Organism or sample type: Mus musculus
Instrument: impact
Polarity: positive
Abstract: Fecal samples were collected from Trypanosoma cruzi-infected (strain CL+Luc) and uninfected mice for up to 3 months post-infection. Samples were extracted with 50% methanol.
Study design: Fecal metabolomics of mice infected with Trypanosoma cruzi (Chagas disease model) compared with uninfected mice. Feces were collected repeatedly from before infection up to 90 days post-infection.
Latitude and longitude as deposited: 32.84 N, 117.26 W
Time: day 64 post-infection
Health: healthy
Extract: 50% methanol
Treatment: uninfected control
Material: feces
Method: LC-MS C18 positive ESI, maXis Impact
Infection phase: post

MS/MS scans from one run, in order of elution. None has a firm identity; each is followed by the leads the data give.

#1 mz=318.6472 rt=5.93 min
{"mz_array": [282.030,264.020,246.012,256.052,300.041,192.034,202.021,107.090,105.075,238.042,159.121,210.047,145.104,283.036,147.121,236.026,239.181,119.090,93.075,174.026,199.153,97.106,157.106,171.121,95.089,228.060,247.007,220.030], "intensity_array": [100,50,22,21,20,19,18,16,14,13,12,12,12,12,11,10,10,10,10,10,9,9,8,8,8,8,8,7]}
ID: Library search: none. No confident formula.

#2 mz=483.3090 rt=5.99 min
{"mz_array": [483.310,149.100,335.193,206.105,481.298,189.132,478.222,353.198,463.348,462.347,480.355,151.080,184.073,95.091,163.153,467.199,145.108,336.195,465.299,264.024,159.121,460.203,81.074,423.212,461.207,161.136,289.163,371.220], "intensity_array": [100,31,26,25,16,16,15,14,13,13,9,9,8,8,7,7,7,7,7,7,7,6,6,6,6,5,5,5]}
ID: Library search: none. No confident formula. Precursor loses H2O to 465.299.

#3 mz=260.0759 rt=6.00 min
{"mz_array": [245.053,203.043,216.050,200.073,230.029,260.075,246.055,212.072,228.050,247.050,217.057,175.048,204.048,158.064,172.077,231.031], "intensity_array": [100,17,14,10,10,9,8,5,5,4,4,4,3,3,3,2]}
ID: C14H14NO2S+; most likely C14H13NO2S as [M+H]+. No structure assigned. (p = 0.88).
Fragment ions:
260.075 C14H14NO2S+ (precursor)
230.029 C12H8NO2S+ (loss of C2H6)
228.050 C13H10NOS+ (loss of CH4O)
216.050 C12H10NOS+ (loss of C2H4O)
212.072 C13H10NO2+ (loss of CH4S)
200.073 C12H10NO2+ (loss of C2H4S)

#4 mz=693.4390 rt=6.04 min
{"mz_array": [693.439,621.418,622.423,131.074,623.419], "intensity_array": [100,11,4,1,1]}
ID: C33H66NaO13+; most likely C33H66O13 as [M+Na]+. No structure assigned. This ion alone may not settle the call. (p = 0.74).
Fragment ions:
693.439 C33H66NaO13+ (precursor)
621.418 C30H62NaO11+ (loss of C3H4O2)

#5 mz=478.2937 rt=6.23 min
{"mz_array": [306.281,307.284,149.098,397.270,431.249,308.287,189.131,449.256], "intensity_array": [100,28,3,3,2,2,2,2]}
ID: [M+H]+ of C23H44NO7P; a weak lead is GP-NAE 18:2, CCCCCC=CCC=CCCCCCCCC(=O)NCCOP(=O)(O)OCC(O)CO or something close to it. Likely class: Glycerophospholipids. (p = 0.53).
Fragment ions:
306.281 C20H36NO+
Structure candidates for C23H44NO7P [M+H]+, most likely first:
GP-NAE 18:2, CCCCCC=CCC=CCCCCCCCC(=O)NCCOP(=O)(O)OCC(O)CO, p=0.53
not listed, p=0.47

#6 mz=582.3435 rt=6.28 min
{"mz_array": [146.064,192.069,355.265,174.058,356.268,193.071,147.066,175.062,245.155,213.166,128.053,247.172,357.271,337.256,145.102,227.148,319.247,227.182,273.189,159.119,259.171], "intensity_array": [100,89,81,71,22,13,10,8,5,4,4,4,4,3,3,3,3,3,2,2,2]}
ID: C34H48NO7+; most likely C34H47NO7 as [M+H]+. No structure assigned. Likely class: Steroids and steroid derivatives. A better scan would help confirm this. (p = 0.90).
Fragment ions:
355.265 C24H35O2+
247.172 C16H23O2+
245.155 C16H21O2+
213.166 C16H21+
192.069 C10H10NO3+
174.058 C10H8NO2+
Structure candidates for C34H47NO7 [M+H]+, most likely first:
CC(CCC(=O)O)C1CCC2C3C(O)CC4CC(OC(=O)CC5C(=O)Nc6ccccc65)CCC4(C)C3CC(O)C12C (in silico), p=0.13
not listed, p=0.87

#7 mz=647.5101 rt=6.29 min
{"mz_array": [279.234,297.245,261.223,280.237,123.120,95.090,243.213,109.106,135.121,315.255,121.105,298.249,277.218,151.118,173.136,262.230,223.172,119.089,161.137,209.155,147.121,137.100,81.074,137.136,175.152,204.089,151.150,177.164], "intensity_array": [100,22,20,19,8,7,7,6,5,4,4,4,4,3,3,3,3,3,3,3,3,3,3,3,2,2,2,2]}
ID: Ion formula probably C36H71O9+. (p = 0.57).
Fragment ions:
315.255 C18H35O4+
297.245 C18H33O3+
279.234 C18H31O2+
261.223 C18H29O+
243.213 C18H27+

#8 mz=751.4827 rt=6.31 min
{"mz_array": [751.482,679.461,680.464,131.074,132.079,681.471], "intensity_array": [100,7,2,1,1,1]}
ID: Ion formula probably C36H72NaO14+. This ion alone may not settle the call. (p = 0.73).
Fragment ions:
751.482 C36H72NaO14+ (precursor)
679.461 C33H68NaO12+ (loss of C3H4O2)

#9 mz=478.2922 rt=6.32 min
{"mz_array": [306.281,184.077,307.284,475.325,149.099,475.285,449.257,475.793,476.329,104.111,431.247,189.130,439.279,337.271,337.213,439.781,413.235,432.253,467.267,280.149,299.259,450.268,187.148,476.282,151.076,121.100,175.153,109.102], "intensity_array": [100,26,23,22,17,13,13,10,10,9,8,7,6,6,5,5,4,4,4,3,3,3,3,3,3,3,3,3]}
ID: The ion is C23H45NO7P+. Likely class: Glycerophospholipids. A better scan would help confirm this. (p = 0.96).
Fragment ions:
432.253 C21H39NO6P+ (loss of C2H6O)
306.281 C20H36NO+
189.130 C13H17O+
184.077 C12H10NO+

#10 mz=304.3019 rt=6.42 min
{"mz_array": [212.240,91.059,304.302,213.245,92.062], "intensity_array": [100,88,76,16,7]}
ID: Ion formula probably C21H38N+. A better scan would help confirm this.

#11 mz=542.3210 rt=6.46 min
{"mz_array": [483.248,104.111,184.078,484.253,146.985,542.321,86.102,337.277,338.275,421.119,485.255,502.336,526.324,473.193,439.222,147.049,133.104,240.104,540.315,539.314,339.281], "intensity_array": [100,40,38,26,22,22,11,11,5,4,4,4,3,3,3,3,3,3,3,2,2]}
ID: The ion is C26H50NNaO7P+. A better scan would help confirm this.

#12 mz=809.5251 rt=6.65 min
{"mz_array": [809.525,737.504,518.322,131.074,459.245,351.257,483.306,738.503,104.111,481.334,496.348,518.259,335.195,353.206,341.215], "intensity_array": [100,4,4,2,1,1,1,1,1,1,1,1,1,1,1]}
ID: Ion formula probably C39H78NaO15+. This ion alone may not settle the call.

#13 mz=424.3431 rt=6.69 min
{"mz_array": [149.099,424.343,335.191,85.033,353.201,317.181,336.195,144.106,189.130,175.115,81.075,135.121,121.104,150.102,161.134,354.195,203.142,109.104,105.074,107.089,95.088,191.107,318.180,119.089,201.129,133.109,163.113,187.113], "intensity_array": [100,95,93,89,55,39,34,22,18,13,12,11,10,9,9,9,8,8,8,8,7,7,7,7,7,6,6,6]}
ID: Ion formula probably C25H46NO4+. A better scan would help confirm this. Some main peaks are unassigned, so the spectrum may be mixed.

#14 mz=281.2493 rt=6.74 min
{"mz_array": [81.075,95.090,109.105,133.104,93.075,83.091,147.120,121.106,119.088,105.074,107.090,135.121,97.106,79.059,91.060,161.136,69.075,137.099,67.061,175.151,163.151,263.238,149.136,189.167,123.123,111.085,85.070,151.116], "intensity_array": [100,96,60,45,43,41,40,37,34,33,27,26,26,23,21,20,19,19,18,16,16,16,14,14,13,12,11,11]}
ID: The ion is C18H33O2+. Some main peaks are unassigned, so the spectrum may be mixed.

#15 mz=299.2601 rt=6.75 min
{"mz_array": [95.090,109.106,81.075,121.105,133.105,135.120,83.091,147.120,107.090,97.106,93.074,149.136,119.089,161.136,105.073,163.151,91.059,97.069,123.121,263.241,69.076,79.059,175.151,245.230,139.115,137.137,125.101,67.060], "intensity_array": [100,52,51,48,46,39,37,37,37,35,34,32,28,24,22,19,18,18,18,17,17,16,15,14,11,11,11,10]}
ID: Ion formula probably C18H35O3+. A better scan would help confirm this. Some main peaks are unassigned, so the spectrum may be mixed.

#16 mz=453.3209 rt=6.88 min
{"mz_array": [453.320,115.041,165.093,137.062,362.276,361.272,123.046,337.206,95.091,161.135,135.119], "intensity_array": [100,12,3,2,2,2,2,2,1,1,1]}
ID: C24H46NaO6+; most likely C24H46O6 as [M+Na]+. No structure assigned. A better scan would help confirm this. (p = 0.85).
Fragment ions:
453.320 C24H46NaO6+ (precursor)
361.272 C21H38NaO3+ (loss of C3H8O3)
165.093 C10H13O2+
161.135 C12H17+
137.062 C8H9O2+
135.119 C10H15+
123.046 C7H7O2+
115.041 C5H7O3+

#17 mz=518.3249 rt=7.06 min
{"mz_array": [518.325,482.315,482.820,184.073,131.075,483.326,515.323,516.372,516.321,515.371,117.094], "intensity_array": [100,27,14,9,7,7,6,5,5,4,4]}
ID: Ion formula probably C26H49NO7P+. A better scan would help confirm this.

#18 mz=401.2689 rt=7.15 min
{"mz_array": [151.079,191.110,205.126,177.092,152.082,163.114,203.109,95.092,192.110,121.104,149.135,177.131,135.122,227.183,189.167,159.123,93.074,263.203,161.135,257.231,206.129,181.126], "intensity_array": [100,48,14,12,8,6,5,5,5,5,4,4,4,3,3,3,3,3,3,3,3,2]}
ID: Ion formula probably C25H37O4+. A better scan would help confirm this. Some main peaks are unassigned, so the spectrum may be mixed.

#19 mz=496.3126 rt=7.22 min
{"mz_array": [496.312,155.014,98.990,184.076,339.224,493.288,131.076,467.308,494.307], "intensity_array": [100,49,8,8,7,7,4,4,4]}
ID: Ion formula probably C24H48O8P+. What was isolated is the M+1 isotope of that ion. (p = 0.60)
